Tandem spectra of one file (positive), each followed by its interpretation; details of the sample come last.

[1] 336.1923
69.0703/32
74.0604/61 C3H8NO+
84.0811/22
86.0966/999 C5H12N+
120.0810/185 C8H10N+
129.1024/83 C6H13N2O+
143.1177/51 C7H15N2O+
166.0863/211 C9H12NO2+
171.1133/94 C8H15N2O2+
177.1022/50 C10H13N2O+
223.1078/100 C11H15N2O3+
Call: [M+H]+ of C17H25N3O4; a weak lead is Ile-Gly-Phe, CCC(C)C(N)C(=O)NCC(=O)NC(Cc1ccccc1)C(=O)O or something close to it. Class: Polypeptides. Retention 2.8 min.
Structure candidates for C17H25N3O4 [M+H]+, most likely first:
- Ile-Gly-Phe, CCC(C)C(N)C(=O)NCC(=O)NC(Cc1ccccc1)C(=O)O 60%
- Leu-Gly-Phe, CC(C)CC(N)C(=O)NCC(=O)NC(Cc1ccccc1)C(=O)O 15%
- none of these 25%

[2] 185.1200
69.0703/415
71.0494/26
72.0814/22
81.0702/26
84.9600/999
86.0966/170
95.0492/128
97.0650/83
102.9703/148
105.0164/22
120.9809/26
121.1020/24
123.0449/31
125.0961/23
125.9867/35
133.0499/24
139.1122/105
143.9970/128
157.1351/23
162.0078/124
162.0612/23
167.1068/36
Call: No confident match or formula. Retention 2.8 min.

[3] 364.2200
72.0811/999 C4H10N+
86.0965/25
91.9116/25
120.0810/47 C8H10N+
131.0871/20
166.0865/76 C9H12NO2+
171.1494/787 C9H19N2O+
199.1440/248 C10H19N2O2+
311.2029/29
329.2108/36
364.2219/150 C17H31N3NaO4+ (precursor)
Call: Likely diprotin A, CCC(C)C(N)C(=O)N1CCCC1C(=O)NC(C(=O)O)C(C)CC or a close isomer (C17H31N3O4, [M+Na]+). Class: Carboxylic acids and derivatives. Another ion of the same compound would help confirm this. Retention 2.8 min.

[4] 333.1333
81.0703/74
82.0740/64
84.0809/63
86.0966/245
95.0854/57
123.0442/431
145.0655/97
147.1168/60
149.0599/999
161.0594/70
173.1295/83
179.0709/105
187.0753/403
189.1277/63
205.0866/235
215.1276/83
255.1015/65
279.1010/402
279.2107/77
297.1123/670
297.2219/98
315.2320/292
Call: Mass differences fit 2 H2O to 297.1123, 3 H2O to 279.1010, C6H10O4 to 187.0753. Low-mass fragments fit 147.1168 C11H15+, 123.0442 C7H7O2+, 95.0854 C7H11+, 86.0966 C5H12N+, 84.0809 C5H10N+, 81.0703 C6H9+. Possible markers: 86.0966 (leucine or isoleucine immonium). Retention 2.7 min.

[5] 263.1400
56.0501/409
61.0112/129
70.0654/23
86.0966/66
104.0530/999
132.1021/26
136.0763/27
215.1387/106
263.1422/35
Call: Ion formula probably C14H19N2O3+. May be an in-source fragment. Some main peaks are unassigned, so the spectrum may be mixed. Retention 2.8 min.

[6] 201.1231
60.0448/293 C2H6NO+
72.0810/68 C4H10N+
86.0966/999 C5H12N+
87.0554/232 C3H7N2O+
123.0655/57
128.9508/57
131.9735/81
149.9849/83
155.9747/151
173.1288/654 C8H17N2O2+ loss of CO
177.9573/134
184.1703/114
Call: Likely formula C9H16N2O3 ([M+H]+, ion C9H17N2O3+). Class: Carboxylic acids and derivatives. Retention 2.8 min.
Structure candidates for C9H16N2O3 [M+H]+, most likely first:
- Cyclo-(Ile-Ser), CCC(C)C1NC(=O)C(CO)NC1=O 26%
- CC(C)CC1N=C(O)C(CO)N=C1O 19%
- none of these 55%

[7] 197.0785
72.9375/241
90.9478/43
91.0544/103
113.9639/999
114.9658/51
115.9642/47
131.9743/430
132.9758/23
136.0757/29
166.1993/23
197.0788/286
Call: Reads as inorganic or metal-containing ion. Retention 2.7 min.

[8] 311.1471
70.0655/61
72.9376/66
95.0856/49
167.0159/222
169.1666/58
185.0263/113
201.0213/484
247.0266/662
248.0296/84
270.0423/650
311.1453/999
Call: Ion formula probably C14H24NaO6+. A better scan would help confirm this. Some main peaks are unassigned, so the spectrum may be mixed. Retention 2.7 min.

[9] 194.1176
58.0657/157 C3H8N+
71.9522/72
95.0494/17
105.0701/13
107.0491/19
111.9687/58
112.9786/37
123.0918/74
124.1125/12
129.9790/34
130.9891/16
131.0858/19
133.1011/17
135.0442/586 C8H7O2+ loss of C3H9N
135.0806/13
136.0477/16
138.1281/14
147.1168/14
166.1223/17
194.1177/999 C11H16NO2+ (precursor)
Call: [M]+ of C11H16NO2; a weak lead is (4-carboxyphenyl)methyl-trimethylazanium, C[N+](C)(C)Cc1ccc(C(=O)O)cc1 or something close to it. Retention 2.7 min.
Structure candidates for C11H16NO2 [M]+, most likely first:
- (4-carboxyphenyl)methyl-trimethylazanium, C[N+](C)(C)Cc1ccc(C(=O)O)cc1 29%
- (3-carboxyphenyl)methyl-trimethylazanium, C[N+](C)(C)Cc1cccc(C(=O)O)c1 3%
- none of these 68%

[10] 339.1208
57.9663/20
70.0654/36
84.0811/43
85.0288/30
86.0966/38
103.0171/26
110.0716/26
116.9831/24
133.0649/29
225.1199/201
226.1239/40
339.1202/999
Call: Low-mass fragments fit 110.0716 C5H8N3+, 86.0966 C5H12N+, 85.0288 C4H5O2+, 84.0811 C5H10N+, 70.0654 C4H8N+. Possible markers: 86.0966 (leucine or isoleucine immonium), 84.0811 (lysine or pipecolate immonium), 70.0654 (proline immonium). Retention 2.7 min.

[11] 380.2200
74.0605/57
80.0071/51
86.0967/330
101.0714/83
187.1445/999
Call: Low-mass fragments fit 101.0714 C4H9N2O+, 86.0967 C5H12N+, 74.0605 C3H8NO+. Possible markers: 86.0967 (leucine or isoleucine immonium). Retention 2.9 min.

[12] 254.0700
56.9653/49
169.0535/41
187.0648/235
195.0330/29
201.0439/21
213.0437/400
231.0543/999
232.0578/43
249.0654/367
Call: Reads as metal adduct ion. Retention 2.7 min.

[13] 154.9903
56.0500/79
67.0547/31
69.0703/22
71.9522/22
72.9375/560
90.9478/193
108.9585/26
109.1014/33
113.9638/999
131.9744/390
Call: Reads as inorganic or metal-containing ion. Retention 2.6 min.

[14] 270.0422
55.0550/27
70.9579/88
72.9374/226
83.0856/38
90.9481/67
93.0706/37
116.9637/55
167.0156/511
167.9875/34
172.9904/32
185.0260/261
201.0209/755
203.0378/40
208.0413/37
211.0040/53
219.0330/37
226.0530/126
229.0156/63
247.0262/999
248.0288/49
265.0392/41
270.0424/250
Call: Probably not a sample metabolite as such: iron adduct ion, FeC10H16NO4+. Retention 2.7 min.

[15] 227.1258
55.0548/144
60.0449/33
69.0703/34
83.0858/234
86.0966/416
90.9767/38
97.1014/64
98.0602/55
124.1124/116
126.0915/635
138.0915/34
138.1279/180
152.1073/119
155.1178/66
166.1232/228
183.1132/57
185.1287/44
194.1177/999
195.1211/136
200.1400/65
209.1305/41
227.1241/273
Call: Low-mass fragments fit 155.1178 C8H15N2O+, 152.1073 C9H14NO+, 124.1124 C8H14N+, 97.1014 C7H13+, 86.0966 C5H12N+, 83.0858 C6H11+, 55.0548 C4H7+. Possible markers: 86.0966 (leucine or isoleucine immonium). Retention 2.7 min.

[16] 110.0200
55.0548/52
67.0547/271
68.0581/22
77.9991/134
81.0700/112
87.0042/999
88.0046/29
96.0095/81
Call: Probably not a sample metabolite as such: magnesium adduct ion, MgC2H4N3O+. A better scan would help confirm this. Retention 2.9 min.

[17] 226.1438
55.0548/107 C4H7+
69.0703/25
83.0859/163 C6H11+
86.0969/41 C5H12N+
97.1014/92 C7H13+
98.0603/32
124.1123/93 C8H14N+
126.0916/280 C7H12NO+
138.1280/135 C9H16N+ loss of C3H4O3
152.1075/103 C9H14NO+ loss of C3H6O2
166.1232/189 C10H16NO+ loss of C2H4O2
194.1178/999 C11H16NO2+ loss of CH4O
195.1214/24
Call: Likely formula C12H19NO3 ([M+H]+, ion C12H20NO3+). Retention 2.7 min.

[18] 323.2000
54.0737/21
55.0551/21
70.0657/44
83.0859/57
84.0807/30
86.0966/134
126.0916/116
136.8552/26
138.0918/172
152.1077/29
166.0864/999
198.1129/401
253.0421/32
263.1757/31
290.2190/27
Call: Low-mass fragments fit 86.0966 C5H12N+, 83.0859 C6H11+. Retention 2.7 min.

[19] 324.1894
70.0655/33 C4H8N+
72.0814/34 C4H10N+
85.0460/21
86.0967/55 C5H12N+
95.9766/24
120.0816/24 C8H10N+
126.0915/40 C7H12NO+
138.0916/52 C8H12NO+
154.0842/119 C6H13NNaO2+
161.0955/26 C11H13O+
163.0873/42 C9H11N2O+
166.0862/293 C9H12NO2+
167.0900/57
181.0974/509 C9H13N2O2+
182.1012/26
198.1125/149 C10H16NO3+
211.1057/554 C8H16N2NaO3+
324.1897/999 C14H27N3NaO4+ (precursor)
Call: Ion formula probably C14H27N3NaO4+. A better scan would help confirm this. Retention 2.7 min.
Structure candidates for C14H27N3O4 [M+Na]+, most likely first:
- Ile-Ala-Val, CCC(C)C(N)C(=O)NC(C)C(=O)NC(C(=O)O)C(C)C 5%
- Ile-Val-Ala, CCC(C)C(N)C(=O)NC(C(=O)NC(C)C(=O)O)C(C)C 3%
- Ile-Leu-Gly, CCC(C)C(N)C(=O)NC(CC(C)C)C(=O)NCC(=O)O 3%
- none of these 89%

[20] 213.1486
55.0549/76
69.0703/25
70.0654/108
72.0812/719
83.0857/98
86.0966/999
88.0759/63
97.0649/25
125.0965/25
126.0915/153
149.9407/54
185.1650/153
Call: Low-mass fragments fit 83.0857 C6H11+, 55.0549 C4H7+. Retention 2.8 min.

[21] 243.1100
70.0653/34
86.0965/115
91.0544/55 C7H7+
91.9475/25
93.0696/27
107.0497/38
123.0442/43 C7H7O2+
130.8890/24
133.0648/273 C9H9O+
148.9331/26
149.0602/165 C9H9O2+ loss of C5H6N2
152.0582/50
160.1125/397 C11H14N+ loss of C3HNO2
170.0967/188 C12H12N+ loss of C2H3NO2
187.1232/999 C12H15N2+ loss of C2O2
188.1265/48
197.1066/35
206.1620/24
215.1182/887 C13H15N2O+ loss of CO
215.1383/39
216.1205/43
243.1128/116 C14H15N2O2+ (precursor)
Call: Likely formula C14H14N2O2 ([M+H]+, ion C14H15N2O2+). Retention 2.8 min.

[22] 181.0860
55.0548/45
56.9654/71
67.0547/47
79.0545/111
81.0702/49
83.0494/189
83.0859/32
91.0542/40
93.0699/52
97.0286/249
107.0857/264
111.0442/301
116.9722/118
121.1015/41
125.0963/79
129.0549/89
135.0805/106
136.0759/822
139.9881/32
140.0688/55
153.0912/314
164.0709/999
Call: Ion formula probably C10H13O3+. Some main peaks are unassigned, so the spectrum may be mixed. Retention 2.8 min.

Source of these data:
Species: Rattus norvegicus
Acquired on: Q Exactive
Preparation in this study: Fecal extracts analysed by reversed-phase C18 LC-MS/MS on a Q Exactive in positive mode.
Treatment: prebiotic diet
Material: feces
Setting: chronic disruption of rhythms
Data set: ONR Primary - Rat - fecal
Accession: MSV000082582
